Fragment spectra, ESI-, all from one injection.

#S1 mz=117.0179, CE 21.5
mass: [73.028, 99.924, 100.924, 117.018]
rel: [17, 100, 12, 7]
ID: Reads as inorganic or metal-containing ion. Estimated probability 0.80. The spectrum may be mixed. tR 23.1 min.

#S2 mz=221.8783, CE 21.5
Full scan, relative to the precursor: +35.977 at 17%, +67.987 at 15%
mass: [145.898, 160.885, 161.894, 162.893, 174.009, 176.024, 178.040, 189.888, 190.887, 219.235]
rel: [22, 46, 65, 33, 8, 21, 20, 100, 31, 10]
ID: Reads as inorganic or metal-containing ion. Estimated probability 0.80. tR 23.1 min.

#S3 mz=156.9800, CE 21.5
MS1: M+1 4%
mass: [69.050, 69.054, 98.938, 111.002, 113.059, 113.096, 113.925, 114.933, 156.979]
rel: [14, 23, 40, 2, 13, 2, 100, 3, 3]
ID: Reads as inorganic or metal-containing ion. Estimated probability 0.80. tR 23.1 min.

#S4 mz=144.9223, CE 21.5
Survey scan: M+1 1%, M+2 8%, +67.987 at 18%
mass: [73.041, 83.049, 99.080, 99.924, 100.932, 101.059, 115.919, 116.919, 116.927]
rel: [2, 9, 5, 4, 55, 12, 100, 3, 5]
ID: Reads as inorganic or metal-containing ion. Estimated probability 0.80. tR 23.1 min.

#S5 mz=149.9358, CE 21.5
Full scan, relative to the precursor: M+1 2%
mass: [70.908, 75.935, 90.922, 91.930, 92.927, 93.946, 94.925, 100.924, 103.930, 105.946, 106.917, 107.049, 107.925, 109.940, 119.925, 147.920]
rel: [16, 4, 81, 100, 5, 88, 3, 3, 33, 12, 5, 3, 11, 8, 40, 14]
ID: Reads as inorganic or metal-containing ion. Estimated probability 0.80. tR 23.1 min.

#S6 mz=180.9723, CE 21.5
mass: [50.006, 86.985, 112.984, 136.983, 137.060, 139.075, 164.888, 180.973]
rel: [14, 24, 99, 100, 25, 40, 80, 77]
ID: Reads as inorganic or metal-containing ion. Estimated probability 0.80. The spectrum may be mixed. tR 23.1 min.

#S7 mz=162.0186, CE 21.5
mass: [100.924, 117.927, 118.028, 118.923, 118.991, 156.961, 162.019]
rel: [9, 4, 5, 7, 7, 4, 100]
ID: Reads as inorganic or metal-containing ion. This scan alone may not settle the call. Estimated probability 0.78. The spectrum may be mixed. tR 23.1 min.

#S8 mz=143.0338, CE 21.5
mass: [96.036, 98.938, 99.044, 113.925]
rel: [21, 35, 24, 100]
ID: Reads as inorganic or metal-containing ion. Estimated probability 0.80. The spectrum may be mixed. tR 23.1 min.

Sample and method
Organism or sample type: Solanum lycopersicum
MS platform: Thermo Q Exactive Plus Orbitrap
Preparation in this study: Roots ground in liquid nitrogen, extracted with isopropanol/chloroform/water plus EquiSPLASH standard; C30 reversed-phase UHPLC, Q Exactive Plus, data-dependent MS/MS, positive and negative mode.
Treatment: hypoxia (48 h waterlogging)
Method: C30 reversed phase, negative mode
Strain: Moneymaker
Material: roots
Extract: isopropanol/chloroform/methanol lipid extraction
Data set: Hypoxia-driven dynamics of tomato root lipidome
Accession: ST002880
